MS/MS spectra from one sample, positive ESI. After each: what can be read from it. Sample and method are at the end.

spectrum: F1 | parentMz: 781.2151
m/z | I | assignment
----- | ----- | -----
160.0952 | 3.6 | 
289.0675 | 3.3 | C13H14NaO6+
293.0403 | 4.3 | 
311.0503 | 14.6 | 
331.0996 | 4.5 | C12H20NaO9+
455.0955 | 4.3 | 
473.1047 | 54.2 | C21H22NaO11+
474.1077 | 9.6 | 
475.0944 | 4.7 | C15H23O17+
619.1624 | 20.6 | C27H32NaO15+
635.1311 | 3.6 | 
781.2151 | 100.0 | C33H42NaO20+ precursor
$$$$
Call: C33H42NaO20+; most likely C33H42O20 as [M+Na]+. No structure assigned. Observed at 2.4 min.
Structure candidates for C33H42O20 [M+Na]+, most likely first: 0.12 CC1OC(OCC2OC(OC3=C(c4ccc(O)c(O)c4)OC4C=C(O)C=C(OC5OC(CO)C(O)C(O)C5O)C4=C3)C(O)C(O)C2O)C(O)C(O)C1O; 0.07 CC1OC(OCC2OC(Oc3cc(O)c4c(c3)OC(c3ccc(OC5OC(CO)C(O)C(O)C5O)c(O)c3)CC4=O)C(O)C(O)C2O)C(O)C(O)C1O; 0.81 none of these

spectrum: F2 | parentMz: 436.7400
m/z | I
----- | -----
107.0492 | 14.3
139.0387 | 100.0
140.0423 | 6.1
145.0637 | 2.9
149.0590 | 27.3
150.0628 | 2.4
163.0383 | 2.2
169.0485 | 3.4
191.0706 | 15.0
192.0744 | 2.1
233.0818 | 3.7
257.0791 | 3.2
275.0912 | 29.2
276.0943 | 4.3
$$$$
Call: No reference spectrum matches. Formula: undetermined. By mass alone: 139.0387 C7H7O3+, 107.0492 C7H7O+. Observed at 2.6 min.

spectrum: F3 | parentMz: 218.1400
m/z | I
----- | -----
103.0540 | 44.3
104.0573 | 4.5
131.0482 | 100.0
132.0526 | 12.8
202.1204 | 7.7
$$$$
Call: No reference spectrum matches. Formula: undetermined. Observed at 2.8 min.

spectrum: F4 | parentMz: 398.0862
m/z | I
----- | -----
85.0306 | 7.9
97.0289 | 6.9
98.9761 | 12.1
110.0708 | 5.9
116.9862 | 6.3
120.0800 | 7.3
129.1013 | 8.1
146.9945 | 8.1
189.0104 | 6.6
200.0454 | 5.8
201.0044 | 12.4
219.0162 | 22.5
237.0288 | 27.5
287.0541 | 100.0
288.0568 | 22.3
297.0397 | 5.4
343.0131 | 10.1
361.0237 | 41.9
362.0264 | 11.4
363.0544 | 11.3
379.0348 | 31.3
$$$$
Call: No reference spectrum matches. Formula: undetermined. By mass alone: 120.0800 C8H10N+, 110.0708 C5H8N3+, 97.0289 C5H5O2+. Observed at 3.1 min.

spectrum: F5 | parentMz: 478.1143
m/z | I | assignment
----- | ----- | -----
86.0963 | 4.0 | 
102.0548 | 5.6 | C4H8NO2+
120.0805 | 5.5 | C8H10N+
133.0348 | 3.6 | 
136.0752 | 5.5 | C8H10NO+
147.0465 | 7.9 | 
177.0535 | 12.7 | C10H9O3+
226.1537 | 3.5 | 
265.0430 | 4.0 | 
271.0602 | 100.0 | C15H11O5+
272.0637 | 18.4 | 
273.0667 | 3.5 | 
283.0511 | 3.7 | 
287.0497 | 4.6 | 
301.0670 | 14.0 | 
325.0562 | 4.7 | C14H13O9+
379.0665 | 4.1 | 
$$$$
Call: Ion formula probably C25H20NO9+. Observed at 3.3 min.

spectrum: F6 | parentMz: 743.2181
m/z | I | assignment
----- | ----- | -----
111.0434 | 4.1 | C6H7O2+
121.0280 | 43.1 | C7H5O2+
129.1021 | 3.1 | 
147.0432 | 100.0 | C9H7O2+
148.0481 | 7.3 | 
165.0554 | 2.6 | 
177.0536 | 3.0 | 
213.0901 | 5.4 | C14H13O2+
271.0597 | 84.5 | C15H11O5+
272.0646 | 14.2 | 
289.0707 | 32.7 | C15H13O6+
290.0702 | 7.4 | 
293.1025 | 42.6 | C15H17O6+
294.1075 | 6.9 | 
313.0666 | 6.6 | 
337.0732 | 3.4 | 
381.0914 | 3.6 | 
433.1073 | 3.1 | 
$$$$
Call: C36H39O17+; most likely C36H38O17 as [M+H]+. No structure assigned. Observed at 3.4 min.

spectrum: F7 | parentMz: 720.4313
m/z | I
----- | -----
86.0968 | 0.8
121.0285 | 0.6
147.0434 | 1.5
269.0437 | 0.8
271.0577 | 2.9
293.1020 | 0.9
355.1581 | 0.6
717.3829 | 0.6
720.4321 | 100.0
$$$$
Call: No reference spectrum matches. Ranked ion formulas (unconfirmed): C37H63NNaO11+ 0.14. By mass alone: 86.0968 C5H12N+. Often a marker: 86.0968 (leucine or isoleucine immonium); isomers are possible. Observed at 3.6 min.

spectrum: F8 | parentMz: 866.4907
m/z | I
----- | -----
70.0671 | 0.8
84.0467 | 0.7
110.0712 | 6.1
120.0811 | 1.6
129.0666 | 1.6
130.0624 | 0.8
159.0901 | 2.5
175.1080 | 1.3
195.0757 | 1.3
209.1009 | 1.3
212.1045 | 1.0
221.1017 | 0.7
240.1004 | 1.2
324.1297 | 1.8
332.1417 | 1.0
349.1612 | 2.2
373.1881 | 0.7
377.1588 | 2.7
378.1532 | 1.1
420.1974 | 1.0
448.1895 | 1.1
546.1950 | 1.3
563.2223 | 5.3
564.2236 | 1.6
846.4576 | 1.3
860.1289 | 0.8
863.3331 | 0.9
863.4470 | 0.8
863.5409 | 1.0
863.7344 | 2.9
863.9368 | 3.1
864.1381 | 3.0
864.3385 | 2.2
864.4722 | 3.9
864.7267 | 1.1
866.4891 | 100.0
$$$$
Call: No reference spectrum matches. Formula: undetermined. By mass alone: 120.0811 C8H10N+, 110.0712 C5H8N3+. Often a marker: 120.0811 (phenylalanine immonium), 110.0712 (histidine immonium); isomers are possible. Observed at 3.7 min.

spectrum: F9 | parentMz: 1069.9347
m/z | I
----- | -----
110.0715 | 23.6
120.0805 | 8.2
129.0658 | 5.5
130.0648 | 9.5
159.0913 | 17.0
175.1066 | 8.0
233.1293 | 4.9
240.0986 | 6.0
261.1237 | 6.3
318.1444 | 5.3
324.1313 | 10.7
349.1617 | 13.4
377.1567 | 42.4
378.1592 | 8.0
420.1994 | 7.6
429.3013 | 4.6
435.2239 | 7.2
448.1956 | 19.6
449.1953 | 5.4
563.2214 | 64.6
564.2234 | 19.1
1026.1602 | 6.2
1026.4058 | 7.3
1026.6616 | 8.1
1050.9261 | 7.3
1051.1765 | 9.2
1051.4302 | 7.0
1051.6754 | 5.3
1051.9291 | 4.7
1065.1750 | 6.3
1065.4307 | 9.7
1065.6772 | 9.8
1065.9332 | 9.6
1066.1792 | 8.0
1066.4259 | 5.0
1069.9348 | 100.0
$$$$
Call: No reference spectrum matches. Formula: undetermined. By mass alone: 159.0913 C10H11N2+, 130.0648 C9H8N+, 129.0658 C5H9N2O2+, 120.0805 C8H10N+. Often a marker: 159.0913 (tryptophan immonium); isomers are possible. Observed at 3.7 min.

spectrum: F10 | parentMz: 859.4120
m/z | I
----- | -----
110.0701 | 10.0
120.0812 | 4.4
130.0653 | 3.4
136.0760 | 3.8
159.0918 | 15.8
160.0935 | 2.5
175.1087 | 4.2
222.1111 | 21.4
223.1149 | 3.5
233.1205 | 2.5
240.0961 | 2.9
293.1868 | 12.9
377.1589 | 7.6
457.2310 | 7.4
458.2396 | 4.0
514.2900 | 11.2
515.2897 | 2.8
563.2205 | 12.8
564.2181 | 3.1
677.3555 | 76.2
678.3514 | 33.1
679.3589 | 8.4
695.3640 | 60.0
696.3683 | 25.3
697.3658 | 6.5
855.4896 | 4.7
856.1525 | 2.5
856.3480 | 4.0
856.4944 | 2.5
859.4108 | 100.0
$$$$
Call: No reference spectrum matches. Formula: undetermined. By mass alone: 159.0918 C10H11N2+, 136.0760 C8H10NO+, 120.0812 C8H10N+. Often a marker: 159.0918 (tryptophan immonium); isomers are possible. Observed at 3.9 min.

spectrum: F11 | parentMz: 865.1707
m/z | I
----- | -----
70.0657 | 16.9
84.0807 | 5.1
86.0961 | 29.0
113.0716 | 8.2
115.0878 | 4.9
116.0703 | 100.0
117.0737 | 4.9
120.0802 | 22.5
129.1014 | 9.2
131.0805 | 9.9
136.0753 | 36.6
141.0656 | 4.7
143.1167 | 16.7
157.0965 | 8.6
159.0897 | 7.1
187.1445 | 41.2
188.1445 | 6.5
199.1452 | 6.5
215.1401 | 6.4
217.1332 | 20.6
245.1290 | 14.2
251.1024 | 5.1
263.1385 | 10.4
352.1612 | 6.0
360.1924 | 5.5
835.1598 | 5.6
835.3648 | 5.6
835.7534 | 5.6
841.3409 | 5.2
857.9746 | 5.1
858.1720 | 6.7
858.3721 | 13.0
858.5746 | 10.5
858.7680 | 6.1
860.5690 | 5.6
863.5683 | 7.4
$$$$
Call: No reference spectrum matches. Formula: undetermined. By mass alone: 120.0802 C8H10N+, 116.0703 C5H10NO2+, 86.0961 C5H12N+, 84.0807 C5H10N+, 70.0657 C4H8N+. Often a marker: 120.0802 (phenylalanine immonium), 86.0961 (leucine or isoleucine immonium), 70.0657 (proline immonium); isomers are possible. Observed at 4.4 min.

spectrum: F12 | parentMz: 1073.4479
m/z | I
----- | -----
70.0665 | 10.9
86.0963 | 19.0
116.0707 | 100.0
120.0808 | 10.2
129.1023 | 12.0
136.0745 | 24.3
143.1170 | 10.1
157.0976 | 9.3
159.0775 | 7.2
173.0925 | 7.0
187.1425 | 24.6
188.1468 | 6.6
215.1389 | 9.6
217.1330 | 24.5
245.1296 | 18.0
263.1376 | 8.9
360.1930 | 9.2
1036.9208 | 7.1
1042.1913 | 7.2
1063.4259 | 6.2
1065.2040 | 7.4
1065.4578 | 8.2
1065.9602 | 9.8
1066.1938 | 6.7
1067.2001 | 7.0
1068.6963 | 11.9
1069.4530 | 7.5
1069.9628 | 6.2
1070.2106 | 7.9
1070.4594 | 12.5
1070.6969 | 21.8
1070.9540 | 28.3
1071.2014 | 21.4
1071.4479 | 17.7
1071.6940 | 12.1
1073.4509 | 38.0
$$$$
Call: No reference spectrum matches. Formula: undetermined. By mass alone: 129.1023 C6H13N2O+, 120.0808 C8H10N+, 116.0707 C5H10NO2+, 86.0963 C5H12N+. Often a marker: 86.0963 (leucine or isoleucine immonium); isomers are possible. Observed at 4.5 min.

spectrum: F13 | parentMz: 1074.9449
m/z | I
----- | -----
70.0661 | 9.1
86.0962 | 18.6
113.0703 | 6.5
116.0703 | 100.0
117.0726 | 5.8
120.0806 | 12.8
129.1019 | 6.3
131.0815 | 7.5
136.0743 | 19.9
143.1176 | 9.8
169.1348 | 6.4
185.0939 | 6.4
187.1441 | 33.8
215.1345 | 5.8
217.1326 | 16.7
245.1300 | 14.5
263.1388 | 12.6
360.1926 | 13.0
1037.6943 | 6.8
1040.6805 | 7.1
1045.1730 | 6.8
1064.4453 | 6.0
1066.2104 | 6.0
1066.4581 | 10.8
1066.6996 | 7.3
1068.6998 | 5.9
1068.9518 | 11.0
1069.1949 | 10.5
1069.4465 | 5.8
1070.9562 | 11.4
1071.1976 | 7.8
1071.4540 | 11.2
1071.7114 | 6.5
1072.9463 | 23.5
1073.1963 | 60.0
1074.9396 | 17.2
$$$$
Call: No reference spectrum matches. Formula: undetermined. By mass alone: 143.1176 C7H15N2O+, 131.0815 C5H11N2O2+, 120.0806 C8H10N+, 116.0703 C5H10NO2+, 113.0703 C5H9N2O+, 86.0962 C5H12N+. Often a marker: 86.0962 (leucine or isoleucine immonium); isomers are possible. Observed at 4.5 min.

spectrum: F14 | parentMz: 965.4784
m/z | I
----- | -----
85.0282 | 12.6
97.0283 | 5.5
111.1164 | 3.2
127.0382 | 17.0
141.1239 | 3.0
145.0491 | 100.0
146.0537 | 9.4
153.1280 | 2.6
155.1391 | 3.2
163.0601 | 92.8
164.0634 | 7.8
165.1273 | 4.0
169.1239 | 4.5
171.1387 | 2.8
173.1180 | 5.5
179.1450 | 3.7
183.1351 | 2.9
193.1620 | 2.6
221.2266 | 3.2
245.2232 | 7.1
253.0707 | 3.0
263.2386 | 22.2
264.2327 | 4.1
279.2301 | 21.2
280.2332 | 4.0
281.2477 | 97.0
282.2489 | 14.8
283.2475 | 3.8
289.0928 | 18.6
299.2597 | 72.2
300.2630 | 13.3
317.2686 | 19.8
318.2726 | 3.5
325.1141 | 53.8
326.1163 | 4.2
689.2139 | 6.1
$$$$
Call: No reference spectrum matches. Formula: undetermined. By mass alone: 97.0283 C5H5O2+, 85.0282 C4H5O2+. Observed at 4.5 min.

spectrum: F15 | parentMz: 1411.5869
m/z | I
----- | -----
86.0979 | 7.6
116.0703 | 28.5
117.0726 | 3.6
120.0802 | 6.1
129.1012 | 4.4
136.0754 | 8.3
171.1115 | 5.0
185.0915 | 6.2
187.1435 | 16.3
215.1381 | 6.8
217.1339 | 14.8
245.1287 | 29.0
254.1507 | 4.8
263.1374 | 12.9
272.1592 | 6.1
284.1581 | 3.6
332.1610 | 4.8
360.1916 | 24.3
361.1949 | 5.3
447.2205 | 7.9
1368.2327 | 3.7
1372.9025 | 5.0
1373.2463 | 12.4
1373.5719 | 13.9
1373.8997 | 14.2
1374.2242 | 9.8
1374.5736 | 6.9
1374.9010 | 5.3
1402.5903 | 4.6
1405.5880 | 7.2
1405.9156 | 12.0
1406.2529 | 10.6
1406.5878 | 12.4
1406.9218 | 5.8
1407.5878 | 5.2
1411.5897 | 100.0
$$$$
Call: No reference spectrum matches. Formula: undetermined. By mass alone: 136.0754 C8H10NO+, 120.0802 C8H10N+, 116.0703 C5H10NO2+. Often a marker: 136.0754 (tyrosine immonium), 120.0802 (phenylalanine immonium); isomers are possible. Observed at 4.6 min.

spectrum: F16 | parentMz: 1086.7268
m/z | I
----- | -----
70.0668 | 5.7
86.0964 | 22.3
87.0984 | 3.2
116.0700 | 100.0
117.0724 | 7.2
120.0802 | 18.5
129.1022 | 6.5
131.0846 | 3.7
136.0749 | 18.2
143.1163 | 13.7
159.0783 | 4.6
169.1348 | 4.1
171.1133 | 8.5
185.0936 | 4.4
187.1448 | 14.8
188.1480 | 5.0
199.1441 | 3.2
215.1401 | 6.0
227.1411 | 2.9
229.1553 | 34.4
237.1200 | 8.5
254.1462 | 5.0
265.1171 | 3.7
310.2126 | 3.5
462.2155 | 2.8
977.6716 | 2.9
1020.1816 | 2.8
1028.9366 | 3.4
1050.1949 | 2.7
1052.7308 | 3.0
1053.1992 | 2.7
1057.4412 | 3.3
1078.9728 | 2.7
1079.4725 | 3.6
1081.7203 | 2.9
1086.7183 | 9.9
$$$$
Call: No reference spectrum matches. Formula: undetermined. By mass alone: 129.1022 C6H13N2O+, 120.0802 C8H10N+, 116.0700 C5H10NO2+, 86.0964 C5H12N+. Often a marker: 120.0802 (phenylalanine immonium), 86.0964 (leucine or isoleucine immonium); isomers are possible. Observed at 4.7 min.

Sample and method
Source: Solanum tuberosum
Acquired on: maXis
Preparation in this study: C18 reversed-phase UHPLC on a Bruker maXis Impact, positive polarity, LC-MS and LC-MS/MS.
This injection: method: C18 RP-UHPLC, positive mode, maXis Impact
Project: Food potato 2018
